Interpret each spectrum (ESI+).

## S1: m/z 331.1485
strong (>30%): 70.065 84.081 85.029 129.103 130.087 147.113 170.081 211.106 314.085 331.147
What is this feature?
[M+Na]+ of C12H24N2O7, probably fructosyl-lysine, NC(CCCCNCC(=O)C(O)C(O)C(O)CO)C(=O)O. Another ion of the same compound would help confirm this. (p = 0.70). tR 15 s.

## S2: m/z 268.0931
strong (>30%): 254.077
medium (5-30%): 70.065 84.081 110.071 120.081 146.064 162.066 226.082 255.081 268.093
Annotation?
Losses from the precursor: C2H2O to 226.082. Fragments with one fitting formula: 120.081 C8H10N+, 110.071 C5H8N3+, 84.081 C5H10N+, 70.065 C4H8N+. Tentative formulas, best first: C11H14N3O5+ (score 0.35, explains 74%). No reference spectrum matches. tR 35 s.

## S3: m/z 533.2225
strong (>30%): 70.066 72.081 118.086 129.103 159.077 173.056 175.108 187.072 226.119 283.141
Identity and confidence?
Fragments with one fitting formula: 173.056 C6H9N2O4+, 159.077 C6H11N2O3+, 129.103 C6H13N2O+, 118.086 C5H12NO2+, 72.081 C4H10N+, 70.066 C4H8N+. No formula scored well. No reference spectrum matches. tR 36 s.

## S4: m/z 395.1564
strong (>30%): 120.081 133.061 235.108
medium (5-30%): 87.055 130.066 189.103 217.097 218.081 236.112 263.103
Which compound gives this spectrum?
[M+H]+ of C17H22N4O7; a weak lead is Asp-Phe-Asn, NC(=O)CC(NC(=O)C(Cc1ccccc1)NC(=O)C(N)CC(=O)O)C(=O)O or something close to it. (p = 0.52). tR 40 s.
Possible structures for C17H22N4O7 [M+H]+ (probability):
  Asp-Phe-Asn, NC(=O)CC(NC(=O)C(Cc1ccccc1)NC(=O)C(N)CC(=O)O)C(=O)O: 52%
  none of these: 48%

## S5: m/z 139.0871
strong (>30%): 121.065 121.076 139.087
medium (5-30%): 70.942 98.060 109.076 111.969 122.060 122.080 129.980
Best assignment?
Losses from the precursor: H2O to 121.076, CH2O to 109.076. C7H11N2O+; most likely C7H10N2O as [M+H]+. No structure assigned. (p = 0.73). tR 42 s.

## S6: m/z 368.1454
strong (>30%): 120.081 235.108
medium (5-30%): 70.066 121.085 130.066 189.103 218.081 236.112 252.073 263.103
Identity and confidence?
[M+H]+ of C16H21N3O7; a weak lead is Asp-Phe-Ser, NC(CC(=O)O)C(=O)NC(Cc1ccccc1)C(=O)NC(CO)C(=O)O or something close to it. (p = 0.52). tR 49 s.
Possible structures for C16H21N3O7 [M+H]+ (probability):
  Asp-Phe-Ser, NC(CC(=O)O)C(=O)NC(Cc1ccccc1)C(=O)NC(CO)C(=O)O: 24%
  NC(CC(=O)NC(Cc1ccccc1)C(=O)NC(CO)C(=O)O)C(=O)O (in silico): 5%
  none of these: 71%

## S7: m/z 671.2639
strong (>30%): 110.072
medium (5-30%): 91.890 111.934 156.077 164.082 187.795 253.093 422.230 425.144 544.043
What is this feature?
Fragments with one fitting formula: 156.077 C6H10N3O2+, 110.072 C5H8N3+. No formula scored well. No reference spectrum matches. tR 50 s.

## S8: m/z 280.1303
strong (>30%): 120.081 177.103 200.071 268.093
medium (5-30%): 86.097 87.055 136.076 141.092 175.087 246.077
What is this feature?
[M+H]+ of C13H17N3O4; probably asparaginyl-phenylalanine, NC(=O)CC(N)C(=O)NC(Cc1ccccc1)C(=O)O or a near isomer. (p = 0.84). tR 53 s.
Possible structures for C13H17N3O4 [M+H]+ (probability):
  asparaginyl-phenylalanine, NC(=O)CC(N)C(=O)NC(Cc1ccccc1)C(=O)O: 84%
  none of these: 16%

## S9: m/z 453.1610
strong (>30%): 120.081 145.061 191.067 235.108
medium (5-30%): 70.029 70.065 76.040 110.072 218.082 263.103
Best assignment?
Fragments with one fitting formula: 145.061 C5H9N2O3+, 120.081 C8H10N+, 110.072 C5H8N3+, 76.040 C2H6NO2+, 70.065 C4H8N+, 70.029 C3H4NO+. No formula scored well. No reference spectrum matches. tR 53 s.

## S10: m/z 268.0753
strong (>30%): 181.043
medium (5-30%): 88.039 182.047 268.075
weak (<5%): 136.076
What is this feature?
[M+H]+ of C11H13N3O3S, probably COc1ccc2nc(SCC(N)C(=O)O)[nH]c2c1. (p = 0.71). tR 54 s.
Possible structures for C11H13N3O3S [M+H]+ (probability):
  COc1ccc2nc(SCC(N)C(=O)O)[nH]c2c1: 71%
  none of these: 29%

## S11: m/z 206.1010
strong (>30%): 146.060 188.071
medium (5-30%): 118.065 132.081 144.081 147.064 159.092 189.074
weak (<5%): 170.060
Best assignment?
[M+H]+ of C11H12N2O2, probably Tryptophan, NC(Cc1c[nH]c2ccccc12)C(=O)O. What was isolated is the M+1 isotope of that ion. (p = 0.78). tR 60 s.

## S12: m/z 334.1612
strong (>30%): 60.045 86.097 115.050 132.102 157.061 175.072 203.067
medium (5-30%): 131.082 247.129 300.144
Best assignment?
Losses from the precursor: C8H13NO5 to 131.082. [M+H]+ of C13H23N3O7; a weak lead is Ser-Asp-Leu, CC(C)CC(NC(=O)C(CC(=O)O)NC(=O)C(N)CO)C(=O)O or something close to it. (p = 0.51). tR 68 s.
Possible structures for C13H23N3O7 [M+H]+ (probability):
  Ser-Asp-Leu, CC(C)CC(NC(=O)C(CC(=O)O)NC(=O)C(N)CO)C(=O)O: 11%
  Ser-Asp-Ile, CCC(C)C(NC(=O)C(CC(=O)O)NC(=O)C(N)CO)C(=O)O: 8%
  none of these: 81%

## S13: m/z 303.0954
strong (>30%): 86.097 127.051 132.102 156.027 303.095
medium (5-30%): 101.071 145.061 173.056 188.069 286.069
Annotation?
[M+Na]+ of C13H16N2O5; a weak lead is Asp-Phe, NC(CC(=O)O)C(=O)NC(Cc1ccccc1)C(=O)O or something close to it. (p = 0.63). tR 69 s.
Possible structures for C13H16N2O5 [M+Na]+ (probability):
  Asp-Phe, NC(CC(=O)O)C(=O)NC(Cc1ccccc1)C(=O)O: 63%
  H-phe-asp-oh, NC(Cc1ccccc1)C(=O)NC(CC(=O)O)C(=O)O: 4%
  none of these: 33%

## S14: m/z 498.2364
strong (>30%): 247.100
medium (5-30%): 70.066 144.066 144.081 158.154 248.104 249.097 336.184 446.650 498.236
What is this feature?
Losses from the precursor: C6H10O5 to 336.184. C24H37ClN3O6+; most likely C24H36ClN3O6 as [M+H]+. No structure assigned. Class: Quinolines and derivatives. (p = 0.80). tR 82 s.
Possible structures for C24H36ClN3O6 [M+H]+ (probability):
  CCN(CCCC(C)Nc1ccnc2cc(Cl)ccc12)CCOC1OC(CO)C(O)C(O)C1O (in silico): 20%
  none of these: 80%

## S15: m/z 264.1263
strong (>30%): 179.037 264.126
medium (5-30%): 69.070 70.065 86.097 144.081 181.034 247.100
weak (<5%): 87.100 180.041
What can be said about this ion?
Losses from the precursor: NH3 to 247.100. [M+H]+ of C14H18ClN3, probably Didesethyl Chloroquine, CC(CCCN)Nc1ccnc2cc(Cl)ccc12. (p = 0.82). tR 82 s.
Possible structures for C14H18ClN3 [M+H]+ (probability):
  Didesethyl Chloroquine, CC(CCCN)Nc1ccnc2cc(Cl)ccc12: 82%
  none of these: 18%

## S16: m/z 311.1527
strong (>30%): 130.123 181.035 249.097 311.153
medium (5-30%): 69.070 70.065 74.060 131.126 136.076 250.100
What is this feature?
Fragments with one fitting formula: 136.076 C8H10NO+, 130.123 C7H16NO+, 74.060 C3H8NO+, 70.065 C4H8N+, 69.070 C5H9+. No formula scored well. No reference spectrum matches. tR 84 s.

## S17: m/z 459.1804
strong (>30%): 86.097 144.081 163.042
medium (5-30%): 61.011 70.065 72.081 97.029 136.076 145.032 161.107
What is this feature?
Fragments with one fitting formula: 161.107 C10H13N2+, 144.081 C10H10N+, 136.076 C8H10NO+, 97.029 C5H5O2+, 86.097 C5H12N+, 72.081 C4H10N+, 70.065 C4H8N+. Tentative formulas, best first: C19H28N6NaO4S+ (score 0.22, explains 91%); C20H31N2O8S+ (score 0.09, explains 84%). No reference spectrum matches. tR 88 s.

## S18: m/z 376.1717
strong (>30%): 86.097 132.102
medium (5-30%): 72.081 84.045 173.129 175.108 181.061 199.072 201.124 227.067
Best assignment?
[M+H]+ of C15H25N3O8; a weak lead is Glu-Asp-Leu, CC(C)CC(NC(=O)C(CC(=O)O)NC(=O)C(N)CCC(=O)O)C(=O)O or something close to it. Class: Polypeptides. (p = 0.50). tR 90 s.

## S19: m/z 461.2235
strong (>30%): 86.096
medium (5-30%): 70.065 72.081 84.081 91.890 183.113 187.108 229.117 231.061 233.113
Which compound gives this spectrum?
C19H33N4O9+; most likely C19H32N4O9 as [M+H]+. No structure assigned. A better scan would help confirm this. (p = 0.83). tR 97 s.

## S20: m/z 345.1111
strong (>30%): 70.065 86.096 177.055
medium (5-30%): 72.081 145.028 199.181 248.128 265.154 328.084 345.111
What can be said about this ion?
Losses from the precursor: SO3 to 265.154. [M+H]+ of C14H20N2O6S; best candidate, uncertain: COc1cc(C=CC(O)=NCCCCN)ccc1OS(=O)(=O)O. (p = 0.70). tR 98 s.
Possible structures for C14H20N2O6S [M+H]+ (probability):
  COc1cc(C=CC(O)=NCCCCN)ccc1OS(=O)(=O)O: 70%
  none of these: 30%

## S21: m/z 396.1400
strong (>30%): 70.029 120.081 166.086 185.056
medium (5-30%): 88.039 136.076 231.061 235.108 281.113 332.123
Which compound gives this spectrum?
Losses from the precursor: CH2O2 + H2O to 332.123. [M+H]+ of C17H21N3O8; a weak lead is Asp-Asp-Phe, NC(CC(=O)O)C(=O)NC(CC(=O)O)C(=O)NC(Cc1ccccc1)C(=O)O or something close to it. (p = 0.51). tR 104 s.
Possible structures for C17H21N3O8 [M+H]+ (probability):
  NC(CC(=O)NC(CC(=O)O)C(=O)NC(Cc1ccccc1)C(=O)O)C(=O)O: 20%
  Asp-Asp-Phe, NC(CC(=O)O)C(=O)NC(CC(=O)O)C(=O)NC(Cc1ccccc1)C(=O)O: 16%
  none of these: 64%

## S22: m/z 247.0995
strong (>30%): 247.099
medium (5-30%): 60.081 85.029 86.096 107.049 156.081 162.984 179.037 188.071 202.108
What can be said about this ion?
Losses from the precursor: C5H8 to 179.037. Fragments with one fitting formula: 156.081 C11H10N+, 85.029 C4H5O2+. No formula scored well. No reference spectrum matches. tR 108 s.

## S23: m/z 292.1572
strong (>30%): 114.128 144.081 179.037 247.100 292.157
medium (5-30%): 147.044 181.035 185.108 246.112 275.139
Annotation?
Losses from the precursor: C2H7N to 247.100. [M+H]+ of C16H22ClN3, probably Desethylchloroquine, CCNCCCC(C)Nc1ccnc2cc(Cl)ccc12. (p = 0.73). tR 110 s.
Possible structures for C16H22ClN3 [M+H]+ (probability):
  Desethylchloroquine, CCNCCCC(C)Nc1ccnc2cc(Cl)ccc12: 73%
  CC(CCCN(C)C)Nc1ccnc2cc(Cl)ccc12: 3%
  none of these: 24%

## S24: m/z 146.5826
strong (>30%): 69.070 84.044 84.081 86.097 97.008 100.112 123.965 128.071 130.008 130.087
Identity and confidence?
No formula scored well. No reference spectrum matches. tR 111 s.

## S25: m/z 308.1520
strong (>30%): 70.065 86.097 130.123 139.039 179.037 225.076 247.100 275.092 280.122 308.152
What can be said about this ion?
Losses from the precursor: C2H4 to 280.122. [M+H]+ of C16H22ClN3O, probably Cletoquine, CC(CCCNCCO)Nc1ccnc2cc(Cl)ccc12. (p = 0.74). tR 112 s.
Possible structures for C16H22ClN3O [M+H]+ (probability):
  Cletoquine, CC(CCCNCCO)Nc1ccnc2cc(Cl)ccc12: 74%
  none of these: 26%

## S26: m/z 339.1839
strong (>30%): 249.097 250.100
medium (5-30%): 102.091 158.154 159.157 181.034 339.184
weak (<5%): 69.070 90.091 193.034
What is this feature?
Fragments with one fitting formula: 158.154 C9H20NO+, 102.091 C5H12NO+. No formula scored well. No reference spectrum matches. tR 113 s.

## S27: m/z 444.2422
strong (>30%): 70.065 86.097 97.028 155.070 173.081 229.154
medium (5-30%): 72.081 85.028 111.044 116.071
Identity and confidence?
Best ion formula, uncertain: C18H38NO11+. (p = 0.77). tR 119 s.

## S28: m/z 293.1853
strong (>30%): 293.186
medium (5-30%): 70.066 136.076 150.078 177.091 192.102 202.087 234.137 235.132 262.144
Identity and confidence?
Losses from the precursor: CH5N to 262.144. Best ion formula, uncertain: C16H25N2O3+. A better scan would help confirm this. (p = 0.66). tR 126 s.

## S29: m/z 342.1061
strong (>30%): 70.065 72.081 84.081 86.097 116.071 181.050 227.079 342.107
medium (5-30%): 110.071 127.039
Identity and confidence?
[M+Na]+ of C15H17N3O5; a weak lead is NC(CC(=O)NC(Cc1c[nH]c2ccccc12)C(=O)O)C(=O)O or something close to it. Another ion of the same compound would help confirm this. (p = 0.52). tR 127 s.

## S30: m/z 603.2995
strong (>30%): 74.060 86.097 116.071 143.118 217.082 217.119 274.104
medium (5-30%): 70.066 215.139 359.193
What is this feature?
Fragments with one fitting formula: 143.118 C7H15N2O+, 116.071 C5H10NO2+, 86.097 C5H12N+, 74.060 C3H8NO+, 70.066 C4H8N+. Tentative formulas, best first: C25H43N6O11+ (score 0.30, explains 100%). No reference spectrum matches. tR 131 s.

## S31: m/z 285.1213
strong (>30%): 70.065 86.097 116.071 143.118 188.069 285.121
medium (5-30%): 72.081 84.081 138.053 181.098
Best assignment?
C14H18N2NaO3+; most likely C14H18N2O3 as [M+Na]+. No structure assigned. (p = 0.70). tR 131 s.
Possible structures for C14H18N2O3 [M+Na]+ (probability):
  Prolylyphenylalanine, O=C(O)C(Cc1ccccc1)NC(=O)C1CCCN1: 20%
  none of these: 80%

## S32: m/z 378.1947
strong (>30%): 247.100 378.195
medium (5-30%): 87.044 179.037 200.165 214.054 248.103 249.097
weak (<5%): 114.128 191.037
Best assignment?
[M+H]+ of C20H28ClN3O2; best candidate, uncertain: CCN(CCCC(C)Nc1ccnc2cc(Cl)ccc12)CCOC(C)=O. (p = 0.69). tR 133 s.
Possible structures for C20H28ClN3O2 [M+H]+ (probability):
  CCN(CCCC(C)Nc1ccnc2cc(Cl)ccc12)CCOC(C)=O: 69%
  none of these: 31%

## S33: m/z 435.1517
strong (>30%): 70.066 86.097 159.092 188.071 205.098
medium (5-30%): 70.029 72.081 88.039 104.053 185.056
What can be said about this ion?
[M+H]+ of C19H22N4O8; probably NC(CC(=O)O)C(=O)NC(CC(=O)O)C(=O)NC(Cc1c[nH]c2ccccc12)C(=O)O or a near isomer. (p = 0.70). tR 134 s.
Possible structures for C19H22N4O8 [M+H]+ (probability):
  NC(CC(=O)O)C(=O)NC(CC(=O)O)C(=O)NC(Cc1c[nH]c2ccccc12)C(=O)O: 70%
  none of these: 30%

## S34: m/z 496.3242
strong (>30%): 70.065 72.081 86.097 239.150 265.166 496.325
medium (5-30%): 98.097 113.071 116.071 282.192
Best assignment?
Fragments with one fitting formula: 116.071 C5H10NO2+, 113.071 C5H9N2O+, 98.097 C6H12N+, 86.097 C5H12N+, 72.081 C4H10N+, 70.065 C4H8N+. No formula scored well. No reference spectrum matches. tR 135 s.

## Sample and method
Source: Homo sapiens
Acquired on: Q Exactive
Preparation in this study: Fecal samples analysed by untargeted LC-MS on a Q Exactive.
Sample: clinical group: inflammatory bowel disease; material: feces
Title: IBD Stool Samples Metabolomics
Accession: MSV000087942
